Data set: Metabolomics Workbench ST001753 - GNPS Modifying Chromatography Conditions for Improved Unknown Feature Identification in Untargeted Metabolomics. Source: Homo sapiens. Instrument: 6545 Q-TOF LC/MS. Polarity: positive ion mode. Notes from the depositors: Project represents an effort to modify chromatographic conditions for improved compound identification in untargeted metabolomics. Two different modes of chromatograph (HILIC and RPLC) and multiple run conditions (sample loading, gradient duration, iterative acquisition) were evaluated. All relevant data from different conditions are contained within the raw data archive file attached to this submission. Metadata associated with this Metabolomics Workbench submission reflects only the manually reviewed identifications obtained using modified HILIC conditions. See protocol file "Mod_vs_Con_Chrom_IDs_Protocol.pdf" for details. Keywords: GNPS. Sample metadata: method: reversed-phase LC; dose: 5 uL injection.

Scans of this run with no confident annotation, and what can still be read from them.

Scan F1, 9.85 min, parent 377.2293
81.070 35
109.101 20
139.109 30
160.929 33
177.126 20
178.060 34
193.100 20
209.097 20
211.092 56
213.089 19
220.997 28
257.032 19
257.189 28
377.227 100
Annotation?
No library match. No confident formula. Small ions: 109.101 C8H13+, 81.070 C6H9+.

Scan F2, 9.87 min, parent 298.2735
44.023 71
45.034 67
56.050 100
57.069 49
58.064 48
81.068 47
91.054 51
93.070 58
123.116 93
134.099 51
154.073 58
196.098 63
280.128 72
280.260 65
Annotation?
The ion is C18H36NO2+.

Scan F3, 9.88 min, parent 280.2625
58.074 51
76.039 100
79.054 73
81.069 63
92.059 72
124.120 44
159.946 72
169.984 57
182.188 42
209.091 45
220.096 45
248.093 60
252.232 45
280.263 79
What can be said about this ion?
Tentative composition C18H34NO+. This ion alone may not settle the call. Much of the strong signal is not assigned to this ion.

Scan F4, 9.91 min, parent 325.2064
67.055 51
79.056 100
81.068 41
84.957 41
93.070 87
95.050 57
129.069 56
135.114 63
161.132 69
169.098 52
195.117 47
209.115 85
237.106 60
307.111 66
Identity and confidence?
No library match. No confident formula. Small ions: 95.050 C6H7O+, 93.070 C7H9+, 67.055 C5H7+.

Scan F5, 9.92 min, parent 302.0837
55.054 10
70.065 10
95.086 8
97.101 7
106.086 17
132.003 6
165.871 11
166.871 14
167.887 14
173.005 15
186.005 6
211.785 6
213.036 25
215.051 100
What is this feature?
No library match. Ranked ion formulas (unconfirmed): C16H16NO3S+ (score 0.33, explains 66%). Small ions: 106.086 C4H12NO2+, 97.101 C7H13+, 95.086 C7H11+, 70.065 C4H8N+, 55.054 C4H7+.

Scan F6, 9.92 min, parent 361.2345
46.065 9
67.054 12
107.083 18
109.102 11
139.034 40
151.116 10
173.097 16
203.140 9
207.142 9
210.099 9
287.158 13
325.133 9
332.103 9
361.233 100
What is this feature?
Tentative composition C20H34NaO4+.

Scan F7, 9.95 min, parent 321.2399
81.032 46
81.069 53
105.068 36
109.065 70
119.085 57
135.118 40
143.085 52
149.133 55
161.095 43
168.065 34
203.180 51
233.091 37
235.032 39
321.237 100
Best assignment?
Tentative composition C18H34NaO3+.

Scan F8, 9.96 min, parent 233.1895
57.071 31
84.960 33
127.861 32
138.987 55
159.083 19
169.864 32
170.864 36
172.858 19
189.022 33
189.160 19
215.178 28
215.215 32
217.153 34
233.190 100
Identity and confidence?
Tentative composition C16H25O+. Much of the strong signal is not assigned to this ion.

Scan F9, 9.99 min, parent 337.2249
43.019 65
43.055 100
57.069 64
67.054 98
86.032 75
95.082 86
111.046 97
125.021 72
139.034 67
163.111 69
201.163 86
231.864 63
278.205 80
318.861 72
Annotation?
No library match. No confident formula. Small ions: 67.054 C5H7+, 57.069 C4H9+, 43.055 C3H7+.

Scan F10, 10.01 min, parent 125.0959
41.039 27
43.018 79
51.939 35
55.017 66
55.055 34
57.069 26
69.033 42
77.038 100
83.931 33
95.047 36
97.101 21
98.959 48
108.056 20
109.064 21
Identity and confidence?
C8H13O+; most likely C8H12O as [M+H]+. No structure assigned.
Candidates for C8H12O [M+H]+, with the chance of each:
2,6-Octadienal, CC=CCCC=CC=O: 0.10
3-butylfuran, CCCCc1ccoc1: 0.06
octa-2,5-dien-4-one, CC=CC(=O)C=CCC: 0.05
none of these: 0.79
Assigned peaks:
41.039 = C3H5+
43.018 = C2H3O+
55.017 = C3H3O+
55.055 = C4H7+
57.069 = C4H9+
69.033 = C4H5O+
77.038 = C6H5+
97.101 = C7H13+
109.064 = C7H9O+

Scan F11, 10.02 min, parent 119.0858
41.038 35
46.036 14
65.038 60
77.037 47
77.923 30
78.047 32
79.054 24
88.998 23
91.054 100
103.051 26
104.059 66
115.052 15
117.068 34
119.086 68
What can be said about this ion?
Tentative composition C9H11+. May be an in-source fragment.

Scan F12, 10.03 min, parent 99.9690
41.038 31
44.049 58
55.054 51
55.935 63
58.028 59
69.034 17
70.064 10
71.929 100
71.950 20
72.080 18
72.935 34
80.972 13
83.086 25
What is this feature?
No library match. No confident formula.

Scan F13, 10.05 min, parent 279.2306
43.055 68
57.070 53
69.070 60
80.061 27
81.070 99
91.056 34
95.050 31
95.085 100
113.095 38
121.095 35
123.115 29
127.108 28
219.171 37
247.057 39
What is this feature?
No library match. No confident formula. Small ions: 95.085 C7H11+, 81.070 C6H9+, 69.070 C5H9+, 57.070 C4H9+, 43.055 C3H7+.

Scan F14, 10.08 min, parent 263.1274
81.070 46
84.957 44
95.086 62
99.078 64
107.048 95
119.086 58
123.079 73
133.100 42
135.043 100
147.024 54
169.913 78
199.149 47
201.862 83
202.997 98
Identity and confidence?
The ion is C15H19O4+.

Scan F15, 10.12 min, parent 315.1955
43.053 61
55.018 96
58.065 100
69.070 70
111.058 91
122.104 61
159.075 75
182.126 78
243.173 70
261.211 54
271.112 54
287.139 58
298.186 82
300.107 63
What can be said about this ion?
Tentative composition C20H27O3+. Much of the strong signal is not assigned to this ion.
